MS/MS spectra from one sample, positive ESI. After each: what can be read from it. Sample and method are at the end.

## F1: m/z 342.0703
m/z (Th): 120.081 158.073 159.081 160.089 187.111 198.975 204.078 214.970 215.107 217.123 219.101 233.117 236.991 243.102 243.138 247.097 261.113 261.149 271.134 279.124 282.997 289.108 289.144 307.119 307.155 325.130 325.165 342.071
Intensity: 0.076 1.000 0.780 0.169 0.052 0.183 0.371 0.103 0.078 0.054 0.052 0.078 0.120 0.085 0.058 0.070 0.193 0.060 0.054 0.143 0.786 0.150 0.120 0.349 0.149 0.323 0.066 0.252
ann: [C8H10N+] [C11H10O+•] [C11H11O+] [C11H12O+•] [C13H15O+] [C8H8BrO+] [C12H12O3+•] [C8H8BrO2+] [C14H15O2+] [C14H17O2+] [C13H15O3+] [C14H17O3+] [C11H10BrO+] - - - - - - - [C12H12BrO3+] - - - - - - [C15H21BrNO3+ (precursor)]
Annotation?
Tentative composition C15H21BrNO3+. Retention 247 s.

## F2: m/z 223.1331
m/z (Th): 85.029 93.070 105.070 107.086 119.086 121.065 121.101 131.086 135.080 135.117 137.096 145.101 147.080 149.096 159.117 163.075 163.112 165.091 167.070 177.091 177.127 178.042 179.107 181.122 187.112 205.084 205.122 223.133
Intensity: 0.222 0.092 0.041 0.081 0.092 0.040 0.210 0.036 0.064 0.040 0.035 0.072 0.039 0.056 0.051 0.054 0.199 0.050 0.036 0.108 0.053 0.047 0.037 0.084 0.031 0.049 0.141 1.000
ann: [C4H5O2+] [C7H9+] [C8H9+] [C8H11+] [C9H11+] [C8H9O+] - [C10H11+] [C9H11O+] [C10H15+] [C9H13O+] - [C10H11O+] [C10H13O+] [C12H15+] [C10H11O2+] [C11H15O+] [C10H13O2+] [C9H11O3+] [C11H13O2+] [C12H17O+] - [C11H15O2+] [C11H17O2+] [C13H15O+] - [C13H17O2+] [C13H19O3+ (precursor)]
Best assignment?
Composition C13H19O3+; not identified further. This scan alone may not settle the call. Retention 283 s.

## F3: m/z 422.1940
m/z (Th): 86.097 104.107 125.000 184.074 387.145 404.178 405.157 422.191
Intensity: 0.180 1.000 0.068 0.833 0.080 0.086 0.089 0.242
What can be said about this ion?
Low-mass fragments fit 104.107 C5H14NO+, 86.097 C5H12N+. Tentative formulas, best first: C18H33NO8P+ (83% of fragment height). Retention 251 s.

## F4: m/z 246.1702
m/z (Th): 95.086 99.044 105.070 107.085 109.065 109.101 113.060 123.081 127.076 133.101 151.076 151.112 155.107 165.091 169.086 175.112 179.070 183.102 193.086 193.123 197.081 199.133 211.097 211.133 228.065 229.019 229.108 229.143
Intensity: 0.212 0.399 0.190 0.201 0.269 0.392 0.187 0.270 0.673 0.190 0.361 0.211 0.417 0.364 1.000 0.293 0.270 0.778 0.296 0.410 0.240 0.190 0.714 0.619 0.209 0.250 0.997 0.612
ann: [C7H11+] [C5H7O2+] [C8H9+] [C8H11+] [C7H9O+] [C8H13+] [C6H9O2+] [C8H11O+] [C7H11O2+] - [C9H11O2+] [C10H15O+] [C9H15O2+] [C10H13O2+] [C9H13O3+] [C12H15O+] - [C10H15O3+] - [C12H17O2+] - [C11H19O3+] - [C12H19O3+] - - - [C12H21O4+]
What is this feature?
Ion C12H24NO4+, likely [M+NH4]+ of C12H20O4; structure open. Retention 259 s.

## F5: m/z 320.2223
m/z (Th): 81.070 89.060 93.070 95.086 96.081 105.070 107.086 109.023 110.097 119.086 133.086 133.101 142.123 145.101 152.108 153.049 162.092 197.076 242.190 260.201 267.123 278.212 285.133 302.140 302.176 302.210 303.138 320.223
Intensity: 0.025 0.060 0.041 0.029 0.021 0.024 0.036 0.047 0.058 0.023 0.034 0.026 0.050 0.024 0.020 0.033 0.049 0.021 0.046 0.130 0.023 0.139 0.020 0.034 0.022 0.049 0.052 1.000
ann: [C6H9+] - [C7H9+] [C7H11+] [C6H10N+] [C8H9+] [C8H11+] - [C7H12N+] [C9H11+] - - [C8H16NO+] - [C9H14NO+] - [C10H12NO+] - [C17H24N+] [C17H26NO+] - [C17H28NO2+] - - - - - [C19H30NO3+ (precursor)]
What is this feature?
Ion C19H30NO3+, likely [M+H]+ of C19H29NO3; structure open. Retention 259 s.

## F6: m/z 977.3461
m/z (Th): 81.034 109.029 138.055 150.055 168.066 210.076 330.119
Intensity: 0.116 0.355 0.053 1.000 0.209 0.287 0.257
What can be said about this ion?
Low-mass fragments fit 168.066 C8H10NO3+, 138.055 C7H8NO2+, 109.029 C6H5O2+, 81.034 C5H5O+. Retention 267 s.

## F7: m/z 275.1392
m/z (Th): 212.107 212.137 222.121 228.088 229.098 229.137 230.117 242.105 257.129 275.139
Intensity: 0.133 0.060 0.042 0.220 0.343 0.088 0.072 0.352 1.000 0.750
ann: [C14H14NO+] - - - [C13H13N2O2+] - [C14H16NO2+] [C14H14N2O2+•] [C15H17N2O2+] [C15H19N2O3+ (precursor)]
Annotation?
Ion C15H19N2O3+, likely [M+H]+ of C15H18N2O3; structure open. Retention 279 s.

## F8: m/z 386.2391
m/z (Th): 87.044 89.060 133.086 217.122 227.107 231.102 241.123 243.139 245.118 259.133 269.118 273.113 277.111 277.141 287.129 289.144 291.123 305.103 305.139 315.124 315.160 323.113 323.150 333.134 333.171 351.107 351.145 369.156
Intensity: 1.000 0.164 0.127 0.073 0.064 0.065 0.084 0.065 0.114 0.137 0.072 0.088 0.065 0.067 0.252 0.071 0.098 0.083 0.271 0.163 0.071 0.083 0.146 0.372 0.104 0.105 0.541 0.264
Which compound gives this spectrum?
Ion C16H36NO9+, likely [M+NH4]+ of C16H32O9; structure open. Some main peaks are unassigned, so the spectrum may be mixed. Retention 254 s.

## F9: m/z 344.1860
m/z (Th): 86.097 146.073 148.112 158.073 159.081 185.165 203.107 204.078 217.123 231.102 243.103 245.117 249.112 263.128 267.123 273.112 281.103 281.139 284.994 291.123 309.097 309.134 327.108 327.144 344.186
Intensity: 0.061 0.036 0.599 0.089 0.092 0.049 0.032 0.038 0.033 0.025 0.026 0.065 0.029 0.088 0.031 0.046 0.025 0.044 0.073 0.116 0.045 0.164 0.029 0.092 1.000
ann: [C5H12N+] - [C10H14N+] [C11H10O+•] [C11H11O+] - [C13H15O2+] - [C14H17O2+] [C14H15O3+] [C15H15O3+] [C15H17O3+] [C14H17O4+] [C15H19O4+] - [C16H17O4+] - - - - - - - - [C20H26NO4+ (precursor)]
Identity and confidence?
Tentative composition C20H26NO4+. This spectrum alone may not be enough to confirm it. Retention 241 s.

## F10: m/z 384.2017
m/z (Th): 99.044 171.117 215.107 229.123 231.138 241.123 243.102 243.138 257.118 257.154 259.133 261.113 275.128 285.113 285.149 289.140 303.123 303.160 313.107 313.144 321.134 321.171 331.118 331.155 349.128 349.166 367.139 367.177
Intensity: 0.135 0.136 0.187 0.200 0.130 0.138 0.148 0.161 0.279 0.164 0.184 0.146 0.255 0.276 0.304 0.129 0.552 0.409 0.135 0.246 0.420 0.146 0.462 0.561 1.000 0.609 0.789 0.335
ann: [C5H7O2+] [C13H15+] - - [C15H19O2+] [C16H17O2+] - [C16H19O2+] [C16H17O3+] [C17H21O2+] [C16H19O3+] - [C16H19O4+] [C17H17O4+] [C18H21O3+] - [C17H19O5+] [C18H23O4+] - [C19H21O4+] [C17H21O6+] [C18H25O5+] - [C19H23O5+] - [C19H25O6+] - -
Identity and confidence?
Ion C19H30NO7+, likely [M+NH4]+ of C19H26O7; structure open. Retention 267 s.

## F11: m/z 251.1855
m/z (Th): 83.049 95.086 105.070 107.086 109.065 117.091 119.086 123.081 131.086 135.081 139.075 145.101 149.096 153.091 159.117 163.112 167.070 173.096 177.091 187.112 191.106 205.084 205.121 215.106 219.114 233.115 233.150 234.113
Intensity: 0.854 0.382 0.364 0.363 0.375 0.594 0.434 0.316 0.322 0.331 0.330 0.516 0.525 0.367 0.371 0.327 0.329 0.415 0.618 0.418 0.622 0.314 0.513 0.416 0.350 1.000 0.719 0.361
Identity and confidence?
Low-mass fragments fit 117.091 C6H13O2+. Retention 276 s.

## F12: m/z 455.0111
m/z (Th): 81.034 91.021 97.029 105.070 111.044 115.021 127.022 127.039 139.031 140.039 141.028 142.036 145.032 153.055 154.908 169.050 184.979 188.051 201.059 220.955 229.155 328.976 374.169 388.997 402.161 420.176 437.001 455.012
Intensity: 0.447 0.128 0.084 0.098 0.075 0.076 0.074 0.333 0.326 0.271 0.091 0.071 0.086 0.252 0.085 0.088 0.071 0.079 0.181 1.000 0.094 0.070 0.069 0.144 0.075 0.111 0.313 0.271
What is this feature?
Neutral losses: H2O to 437.001. Low-mass fragments fit 169.050 C8H9O4+, 153.055 C8H9O3+, 127.039 C6H7O3+, 111.044 C6H7O2+, 105.070 C8H9+, 97.029 C5H5O2+, 81.034 C5H5O+. Retention 304 s.

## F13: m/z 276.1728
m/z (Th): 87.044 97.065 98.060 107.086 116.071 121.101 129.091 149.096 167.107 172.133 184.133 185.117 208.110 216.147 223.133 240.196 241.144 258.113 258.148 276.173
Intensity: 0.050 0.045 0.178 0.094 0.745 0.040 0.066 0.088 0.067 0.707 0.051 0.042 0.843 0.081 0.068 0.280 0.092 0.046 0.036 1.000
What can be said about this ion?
Neutral losses: HCl to 240.196, C5H8 to 208.110. Low-mass fragments fit 172.133 C9H18NO2+, 167.107 C10H15O2+, 129.091 C7H13O2+, 116.071 C5H10NO2+, 107.086 C8H11+, 98.060 C5H8NO+, 97.065 C6H9O+, 87.044 C4H7O2+. Retention 310 s.

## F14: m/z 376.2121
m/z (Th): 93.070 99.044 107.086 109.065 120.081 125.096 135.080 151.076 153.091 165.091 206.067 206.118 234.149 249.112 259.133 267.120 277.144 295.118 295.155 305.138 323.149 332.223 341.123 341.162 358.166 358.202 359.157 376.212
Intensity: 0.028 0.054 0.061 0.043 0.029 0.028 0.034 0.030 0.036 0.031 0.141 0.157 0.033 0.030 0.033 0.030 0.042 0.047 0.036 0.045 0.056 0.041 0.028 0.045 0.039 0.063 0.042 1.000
ann: [C7H9+] [C5H7O2+] [C8H11+] [C7H9O+] [C8H10N+] [C8H13O+] [C9H11O+] [C9H11O2+] [C9H13O2+] [C10H13O2+] - [C12H16NO2+] [C14H20NO2+] [C14H17O4+] [C16H19O3+] - [C16H21O4+] - [C16H23O5+] [C17H21O5+] - [C20H30NO3+] - - - [C21H28NO4+] - [C21H30NO5+ (precursor)]
Identity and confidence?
Tentative composition C21H30NO5+. Retention 289 s.

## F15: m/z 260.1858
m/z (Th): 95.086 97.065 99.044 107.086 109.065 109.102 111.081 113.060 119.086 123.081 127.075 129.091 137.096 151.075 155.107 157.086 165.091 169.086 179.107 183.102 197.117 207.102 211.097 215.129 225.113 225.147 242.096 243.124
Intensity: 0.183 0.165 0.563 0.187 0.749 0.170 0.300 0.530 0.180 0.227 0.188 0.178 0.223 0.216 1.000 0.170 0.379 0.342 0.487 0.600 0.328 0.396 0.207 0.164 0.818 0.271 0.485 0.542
ann: [C7H11+] [C6H9O+] [C5H7O2+] [C8H11+] [C7H9O+] [C8H13+] [C7H11O+] [C6H9O2+] [C9H11+] [C8H11O+] [C7H11O2+] [C7H13O2+] [C9H13O+] - [C9H15O2+] [C8H13O3+] [C10H13O2+] - [C11H15O2+] [C10H15O3+] [C11H17O3+] - - [C11H19O4+] - - - -
What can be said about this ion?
Ion C13H26NO4+, likely [M+NH4]+ of C13H22O4; structure open. Retention 290 s.

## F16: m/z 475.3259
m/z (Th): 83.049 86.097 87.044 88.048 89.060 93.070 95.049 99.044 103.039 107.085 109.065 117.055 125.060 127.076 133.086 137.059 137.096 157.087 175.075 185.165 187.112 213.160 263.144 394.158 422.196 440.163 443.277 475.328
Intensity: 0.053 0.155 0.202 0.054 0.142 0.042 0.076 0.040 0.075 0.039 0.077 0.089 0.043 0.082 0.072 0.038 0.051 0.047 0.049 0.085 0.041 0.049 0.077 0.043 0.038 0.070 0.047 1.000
ann: [C5H7O+] [C5H12N+] [C4H7O2+] - - [C7H9+] [C6H7O+] [C5H7O2+] [C4H7O3+] [C8H11+] [C7H9O+] [C5H9O3+] [C7H9O2+] [C7H11O2+] - [C8H9O2+] [C9H13O+] [C9H12NNa+•] [C11H11O2+] [C10H21N2O+] [C13H15O+] [C11H21N2O2+] - - - - - [C24H44N4NaO4+ (precursor)]
Which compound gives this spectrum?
[M+Na]+ of C24H44N4O4; best candidate, uncertain: O=C1CCCCC(=O)NCCCCCCNC(=O)CCCCC(=O)NCCCCCCN1. Likely class: Lactams. Another ion of the same compound would help confirm this. Retention 273 s.

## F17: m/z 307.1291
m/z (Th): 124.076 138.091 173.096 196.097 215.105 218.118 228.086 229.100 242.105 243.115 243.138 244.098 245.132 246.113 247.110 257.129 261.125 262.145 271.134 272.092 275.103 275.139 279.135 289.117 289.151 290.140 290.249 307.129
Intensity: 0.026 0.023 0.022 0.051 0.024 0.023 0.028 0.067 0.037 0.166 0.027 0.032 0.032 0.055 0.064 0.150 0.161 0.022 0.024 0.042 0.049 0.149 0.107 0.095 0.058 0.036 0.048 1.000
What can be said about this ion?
Tentative composition C15H19N2O5+. Retention 256 s.

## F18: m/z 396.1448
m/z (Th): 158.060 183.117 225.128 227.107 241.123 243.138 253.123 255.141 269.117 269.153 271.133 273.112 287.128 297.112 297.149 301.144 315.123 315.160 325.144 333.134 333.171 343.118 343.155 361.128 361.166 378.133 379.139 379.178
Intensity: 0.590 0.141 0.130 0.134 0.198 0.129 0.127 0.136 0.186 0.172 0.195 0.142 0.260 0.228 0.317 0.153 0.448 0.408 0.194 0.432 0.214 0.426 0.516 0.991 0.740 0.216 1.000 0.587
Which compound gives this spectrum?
Not annotated. Retention 272 s.

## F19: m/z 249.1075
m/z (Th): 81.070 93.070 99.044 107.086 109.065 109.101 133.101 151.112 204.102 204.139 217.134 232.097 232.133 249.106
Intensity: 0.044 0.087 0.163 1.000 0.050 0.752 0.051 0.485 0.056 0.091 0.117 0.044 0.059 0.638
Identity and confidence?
Low-mass fragments fit 109.101 C8H13+, 107.086 C8H11+, 99.044 C5H7O2+, 93.070 C7H9+. Tentative formulas, best first: C11H22O2PS+ (69% of fragment height). Retention 237 s.

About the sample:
Source given for the study: Ocean Environmental Samples
MS platform: Q Exactive
Method: Q Exactive
Setting: ocean, CCE P2107 cruise
Data set: 220420 CCEP2107JA EnvMetabOrbi
Repository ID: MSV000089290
